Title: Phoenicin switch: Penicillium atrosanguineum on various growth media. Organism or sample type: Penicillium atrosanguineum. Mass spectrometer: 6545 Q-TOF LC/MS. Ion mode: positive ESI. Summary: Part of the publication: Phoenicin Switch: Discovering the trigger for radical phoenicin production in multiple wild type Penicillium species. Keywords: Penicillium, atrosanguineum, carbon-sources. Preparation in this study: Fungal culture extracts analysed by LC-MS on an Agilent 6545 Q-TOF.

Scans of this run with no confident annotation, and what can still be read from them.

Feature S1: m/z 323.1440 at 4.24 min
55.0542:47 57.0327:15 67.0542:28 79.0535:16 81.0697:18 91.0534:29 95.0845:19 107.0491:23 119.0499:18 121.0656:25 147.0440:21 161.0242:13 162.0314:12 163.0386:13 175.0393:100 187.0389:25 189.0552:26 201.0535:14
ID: By mass alone: 121.0656 C8H9O+, 91.0534 C7H7+, 81.0697 C6H9+, 79.0535 C6H7+, 67.0542 C5H7+, 57.0327 C3H5O+, 55.0542 C4H7+. No confident formula. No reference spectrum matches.

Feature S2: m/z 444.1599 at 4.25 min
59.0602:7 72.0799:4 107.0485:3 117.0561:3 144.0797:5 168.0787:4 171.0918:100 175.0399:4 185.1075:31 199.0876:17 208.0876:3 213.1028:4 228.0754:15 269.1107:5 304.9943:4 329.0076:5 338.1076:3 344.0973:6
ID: By mass alone: 59.0602 C2H7N2+. Candidate ion formulas, none certain: C18H26N3O10+ (score 0.21, explains 86%). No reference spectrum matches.

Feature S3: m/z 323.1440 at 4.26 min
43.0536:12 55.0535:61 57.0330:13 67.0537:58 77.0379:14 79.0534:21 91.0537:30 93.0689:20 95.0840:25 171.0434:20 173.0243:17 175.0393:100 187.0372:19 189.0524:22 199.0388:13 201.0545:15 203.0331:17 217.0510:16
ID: By mass alone: 91.0537 C7H7+, 79.0534 C6H7+, 77.0379 C6H5+, 67.0537 C5H7+, 57.0330 C3H5O+, 55.0535 C4H7+, 43.0536 C3H7+. No confident formula. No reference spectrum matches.

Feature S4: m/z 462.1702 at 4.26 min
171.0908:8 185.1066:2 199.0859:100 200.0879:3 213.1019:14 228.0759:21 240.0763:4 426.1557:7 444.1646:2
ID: By mass alone: 171.0908 C11H11N2+. Candidate ion formulas, none certain: C18H28N3O11+ (score 0.48, explains 86%). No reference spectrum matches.

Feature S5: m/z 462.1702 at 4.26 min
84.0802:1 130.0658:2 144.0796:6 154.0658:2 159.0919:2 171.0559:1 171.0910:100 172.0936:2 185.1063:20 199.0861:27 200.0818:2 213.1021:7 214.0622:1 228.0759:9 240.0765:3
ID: By mass alone: 171.0910 C11H11N2+. Candidate ion formulas, none certain: C18H28N3O11+ (score 0.45, explains 97%). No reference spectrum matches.

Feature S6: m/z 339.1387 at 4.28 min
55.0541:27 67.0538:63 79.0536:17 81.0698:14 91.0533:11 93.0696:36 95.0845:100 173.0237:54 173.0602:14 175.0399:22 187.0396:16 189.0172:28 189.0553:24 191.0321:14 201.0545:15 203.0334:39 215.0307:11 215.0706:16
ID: Likely metal adduct ion.

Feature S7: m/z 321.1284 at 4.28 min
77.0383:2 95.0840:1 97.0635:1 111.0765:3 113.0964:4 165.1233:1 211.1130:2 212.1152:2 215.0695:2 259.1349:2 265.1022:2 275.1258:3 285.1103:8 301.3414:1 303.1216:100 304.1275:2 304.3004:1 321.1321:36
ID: Best ion formula, uncertain: C12H21N2O8+.

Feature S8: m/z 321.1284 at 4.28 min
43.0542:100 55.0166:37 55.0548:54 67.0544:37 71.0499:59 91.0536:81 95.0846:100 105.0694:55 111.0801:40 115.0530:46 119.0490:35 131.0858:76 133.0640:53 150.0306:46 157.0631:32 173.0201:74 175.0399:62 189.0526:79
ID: By mass alone: 131.0858 C10H11+, 105.0694 C8H9+, 91.0536 C7H7+, 71.0499 C4H7O+, 67.0544 C5H7+, 55.0548 C4H7+, 43.0542 C3H7+. No confident formula. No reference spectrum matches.

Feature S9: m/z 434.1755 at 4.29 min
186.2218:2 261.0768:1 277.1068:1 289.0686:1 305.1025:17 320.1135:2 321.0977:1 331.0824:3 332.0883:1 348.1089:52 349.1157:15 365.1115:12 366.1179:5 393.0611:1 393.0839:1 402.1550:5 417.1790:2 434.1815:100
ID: Candidate ion formulas, none certain: C17H28N3O10+ (score 0.26, explains 74%). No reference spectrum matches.

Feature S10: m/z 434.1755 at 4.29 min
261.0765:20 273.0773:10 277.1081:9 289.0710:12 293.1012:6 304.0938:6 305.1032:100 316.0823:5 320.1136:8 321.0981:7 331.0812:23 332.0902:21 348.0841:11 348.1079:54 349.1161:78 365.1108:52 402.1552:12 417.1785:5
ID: Candidate ion formulas, none certain: C17H28N3O10+ (score 0.18, explains 80%). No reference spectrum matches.

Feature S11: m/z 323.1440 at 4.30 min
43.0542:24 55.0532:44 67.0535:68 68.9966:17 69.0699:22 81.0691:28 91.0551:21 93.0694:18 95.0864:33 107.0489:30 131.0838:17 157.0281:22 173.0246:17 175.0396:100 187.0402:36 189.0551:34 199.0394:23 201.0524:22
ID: By mass alone: 95.0864 C7H11+, 93.0694 C7H9+, 91.0551 C7H7+, 81.0691 C6H9+, 69.0699 C5H9+, 67.0535 C5H7+, 55.0532 C4H7+, 43.0542 C3H7+. No confident formula. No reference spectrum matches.

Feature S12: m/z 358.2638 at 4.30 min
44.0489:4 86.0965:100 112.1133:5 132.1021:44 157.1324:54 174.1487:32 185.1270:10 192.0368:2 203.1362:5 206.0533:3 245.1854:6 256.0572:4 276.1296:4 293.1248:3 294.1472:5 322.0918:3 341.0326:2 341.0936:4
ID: By mass alone: 132.1021 C6H14NO2+, 86.0965 C5H12N+. No confident formula. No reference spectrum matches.

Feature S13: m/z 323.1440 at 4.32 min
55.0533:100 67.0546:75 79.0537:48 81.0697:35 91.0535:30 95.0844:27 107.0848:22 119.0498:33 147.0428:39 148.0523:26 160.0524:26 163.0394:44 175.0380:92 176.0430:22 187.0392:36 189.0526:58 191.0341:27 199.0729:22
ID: By mass alone: 107.0848 C8H11+, 91.0535 C7H7+, 81.0697 C6H9+, 79.0537 C6H7+, 67.0546 C5H7+, 55.0533 C4H7+. No confident formula. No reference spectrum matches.

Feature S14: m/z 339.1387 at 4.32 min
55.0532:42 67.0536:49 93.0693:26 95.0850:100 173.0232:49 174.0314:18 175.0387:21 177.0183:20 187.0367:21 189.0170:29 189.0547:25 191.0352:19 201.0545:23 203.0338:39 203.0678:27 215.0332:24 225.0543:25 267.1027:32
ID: Likely metal adduct ion.

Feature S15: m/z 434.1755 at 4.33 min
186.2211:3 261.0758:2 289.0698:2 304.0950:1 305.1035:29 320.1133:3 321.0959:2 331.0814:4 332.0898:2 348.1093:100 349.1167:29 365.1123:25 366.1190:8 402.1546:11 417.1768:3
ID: Candidate ion formulas, none certain: C17H28N3O10+ (score 0.19, explains 86%). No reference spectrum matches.

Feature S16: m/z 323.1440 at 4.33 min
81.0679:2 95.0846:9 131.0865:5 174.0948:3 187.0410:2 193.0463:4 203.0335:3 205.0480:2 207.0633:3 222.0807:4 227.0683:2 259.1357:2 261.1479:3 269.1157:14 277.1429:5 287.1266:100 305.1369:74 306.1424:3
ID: By mass alone: 95.0846 C7H11+. Candidate ion formulas, none certain: C15H24NaO6+ (score 0.11, explains 67%). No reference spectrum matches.

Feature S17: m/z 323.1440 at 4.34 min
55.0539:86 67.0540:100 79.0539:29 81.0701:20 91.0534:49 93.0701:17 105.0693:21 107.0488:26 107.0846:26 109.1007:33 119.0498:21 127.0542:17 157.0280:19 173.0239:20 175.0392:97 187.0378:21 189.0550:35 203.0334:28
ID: By mass alone: 127.0542 C10H7+, 109.1007 C8H13+, 107.0846 C8H11+, 105.0693 C8H9+, 93.0701 C7H9+, 91.0534 C7H7+, 81.0701 C6H9+, 79.0539 C6H7+, 67.0540 C5H7+, 55.0539 C4H7+. No confident formula. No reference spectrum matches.

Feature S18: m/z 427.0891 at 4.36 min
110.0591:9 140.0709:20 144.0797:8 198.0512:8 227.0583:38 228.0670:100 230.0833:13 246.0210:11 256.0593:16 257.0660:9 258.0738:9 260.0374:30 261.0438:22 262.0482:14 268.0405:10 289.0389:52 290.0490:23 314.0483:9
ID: By mass alone: 140.0709 C7H10NO2+. No confident formula. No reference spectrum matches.

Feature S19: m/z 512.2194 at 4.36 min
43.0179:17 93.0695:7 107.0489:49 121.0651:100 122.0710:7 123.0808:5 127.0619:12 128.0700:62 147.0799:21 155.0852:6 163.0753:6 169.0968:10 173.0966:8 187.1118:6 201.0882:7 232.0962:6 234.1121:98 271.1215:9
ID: By mass alone: 155.0852 C12H11+, 123.0808 C8H11O+, 121.0651 C8H9O+, 93.0695 C7H9+, 43.0179 C2H3O+. No confident formula. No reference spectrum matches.

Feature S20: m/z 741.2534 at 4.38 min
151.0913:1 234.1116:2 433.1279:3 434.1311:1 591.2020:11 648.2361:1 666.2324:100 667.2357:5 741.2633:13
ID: Candidate ion formulas, none certain: C29H45N2O20+ (score 0.17, explains 95%). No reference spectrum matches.

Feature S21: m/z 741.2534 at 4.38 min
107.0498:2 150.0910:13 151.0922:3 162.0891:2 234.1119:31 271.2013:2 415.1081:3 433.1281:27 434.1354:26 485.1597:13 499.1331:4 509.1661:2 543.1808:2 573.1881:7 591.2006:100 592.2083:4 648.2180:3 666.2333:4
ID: Candidate ion formulas, none certain: C29H45N2O20+ (score 0.26, explains 94%). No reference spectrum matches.

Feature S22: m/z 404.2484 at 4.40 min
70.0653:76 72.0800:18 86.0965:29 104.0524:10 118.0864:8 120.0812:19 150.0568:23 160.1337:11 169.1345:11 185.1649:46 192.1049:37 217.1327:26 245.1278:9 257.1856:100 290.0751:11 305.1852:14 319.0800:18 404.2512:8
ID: By mass alone: 160.1337 C8H18NO2+, 120.0812 C8H10N+, 118.0864 C5H12NO2+, 86.0965 C5H12N+, 72.0800 C4H10N+, 70.0653 C4H8N+. No confident formula. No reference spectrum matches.

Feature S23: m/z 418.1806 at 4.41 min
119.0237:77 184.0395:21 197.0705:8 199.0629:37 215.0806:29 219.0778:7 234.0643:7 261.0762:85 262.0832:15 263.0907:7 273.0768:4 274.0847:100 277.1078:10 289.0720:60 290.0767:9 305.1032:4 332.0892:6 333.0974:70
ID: Candidate ion formulas, none certain: C17H28N3O9+ (score 0.17, explains 85%). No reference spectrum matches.

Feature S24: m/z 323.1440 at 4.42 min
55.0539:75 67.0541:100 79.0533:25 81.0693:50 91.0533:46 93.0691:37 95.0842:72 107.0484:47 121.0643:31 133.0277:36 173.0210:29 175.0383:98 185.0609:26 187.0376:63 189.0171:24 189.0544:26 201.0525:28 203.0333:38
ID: By mass alone: 93.0691 C7H9+, 81.0693 C6H9+, 67.0541 C5H7+, 55.0539 C4H7+. No confident formula. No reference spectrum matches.

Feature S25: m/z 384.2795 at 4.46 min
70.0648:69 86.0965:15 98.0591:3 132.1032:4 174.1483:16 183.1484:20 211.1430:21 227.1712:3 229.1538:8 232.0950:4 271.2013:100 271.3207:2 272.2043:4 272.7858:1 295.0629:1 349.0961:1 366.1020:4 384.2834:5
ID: By mass alone: 86.0965 C5H12N+, 70.0648 C4H8N+. No confident formula. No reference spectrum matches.
